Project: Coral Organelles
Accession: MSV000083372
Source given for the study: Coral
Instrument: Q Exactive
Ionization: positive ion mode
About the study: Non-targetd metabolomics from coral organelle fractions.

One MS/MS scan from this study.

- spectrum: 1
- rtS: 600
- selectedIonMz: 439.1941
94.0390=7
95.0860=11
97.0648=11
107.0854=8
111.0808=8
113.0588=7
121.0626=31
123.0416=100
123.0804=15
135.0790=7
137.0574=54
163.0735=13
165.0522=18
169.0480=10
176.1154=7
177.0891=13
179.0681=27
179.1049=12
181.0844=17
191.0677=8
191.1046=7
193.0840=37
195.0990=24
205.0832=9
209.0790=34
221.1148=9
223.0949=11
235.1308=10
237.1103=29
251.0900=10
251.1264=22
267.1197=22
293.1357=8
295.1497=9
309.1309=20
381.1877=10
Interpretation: Tentative composition C20H32NaO9+.
Peak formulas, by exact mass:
- 95.0860 C7H11+
- 97.0648 C6H9O+
- 107.0854 C8H11+
- 111.0808 C7H11O+
- 135.0790 C7H12NaO+
- 163.0735 C8H12NaO2+
- 165.0522 C7H10NaO3+
- 169.0480 C6H10NaO4+
- 177.0891 C9H14NaO2+
- 179.1049 C9H16NaO2+
- 191.0677 C9H12NaO3+
- 191.1046 C10H16NaO2+
- 205.0832 C10H14NaO3+
- 209.0790 C9H14NaO4+
- 221.1148 C11H18NaO3+
- 223.0949 C10H16NaO4+
- 235.1308 C12H20NaO3+
- 251.0900 C11H16NaO5+
- 251.1264 C12H20NaO4+
- 267.1197 C12H20NaO5+
- 293.1357 C14H22NaO5+
- 309.1309 C14H22NaO6+
- 381.1877 C18H30NaO7+ (loss of C2H2O2)
